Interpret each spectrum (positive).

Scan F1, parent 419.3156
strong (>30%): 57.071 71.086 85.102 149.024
Peaks explained: 149.024 C8H5O3+, 85.102 C6H13+, 71.086 C5H11+, 57.071 C4H9+. Likely formula C26H42O4 ([M+H]+, ion C26H43O4+). Confidence 0.98. Elutes at 856 s.
Structure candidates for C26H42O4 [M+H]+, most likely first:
  0.30 Diisononyl phthalate, CC(C)CCCCCCOC(=O)c1ccccc1C(=O)OCCCCCCC(C)C
  0.05 Bis(3,5,5-trimethylhexyl) phthalate, CC(CCOC(=O)c1ccccc1C(=O)OCCC(C)CC(C)(C)C)CC(C)(C)C
  0.03 bis(2,4-dimethylheptyl) benzene-1,2-dicarboxylate, CCCC(C)CC(C)COC(=O)c1ccccc1C(=O)OCC(C)CC(C)CCC
  0.62 not listed

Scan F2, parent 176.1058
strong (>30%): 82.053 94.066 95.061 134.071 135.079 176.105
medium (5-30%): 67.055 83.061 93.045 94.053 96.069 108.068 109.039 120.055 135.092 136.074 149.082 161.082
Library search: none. No confident formula. Small ions: 149.082 C7H9N4+, 134.071 C7H8N3+, 94.066 C6H8N+, 67.055 C5H7+. Elutes at 856 s.

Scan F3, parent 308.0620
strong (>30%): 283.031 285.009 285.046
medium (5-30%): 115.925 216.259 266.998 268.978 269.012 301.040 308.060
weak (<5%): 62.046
Reads as metal adduct ion. Confidence 0.62. Elutes at 857 s.

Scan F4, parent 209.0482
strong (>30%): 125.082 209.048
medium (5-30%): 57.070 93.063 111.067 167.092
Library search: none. No confident formula. Small ions: 111.067 C4H7N4+, 57.070 C4H9+. Elutes at 858 s.

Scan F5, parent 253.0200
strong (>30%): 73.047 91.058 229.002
Reads as siloxane background ion. Confidence 0.95. Elutes at 859 s.

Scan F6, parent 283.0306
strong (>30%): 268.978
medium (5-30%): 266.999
Reads as inorganic or metal-containing ion. Confidence 0.80. Elutes at 859 s.

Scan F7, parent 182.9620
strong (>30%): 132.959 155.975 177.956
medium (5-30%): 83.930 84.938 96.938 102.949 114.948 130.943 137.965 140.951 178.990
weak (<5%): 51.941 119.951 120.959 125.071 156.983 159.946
Reads as inorganic or metal-containing ion. Confidence 0.80. Elutes at 860 s.

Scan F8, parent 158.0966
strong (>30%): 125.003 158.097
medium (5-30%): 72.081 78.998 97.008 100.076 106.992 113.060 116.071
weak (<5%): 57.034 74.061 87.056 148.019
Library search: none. No confident formula. Elutes at 860 s.

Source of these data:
Source given for the study: environmental samples
Mass spectrometer: Q Exactive HF
Preparation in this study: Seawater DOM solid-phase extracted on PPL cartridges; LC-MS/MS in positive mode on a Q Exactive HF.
Sample metadata: method: LC-MS/MS positive mode, Q Exactive HF; material: seawater dissolved organic matter; extract: PPL solid-phase extraction; setting: ocean cast 67
Study: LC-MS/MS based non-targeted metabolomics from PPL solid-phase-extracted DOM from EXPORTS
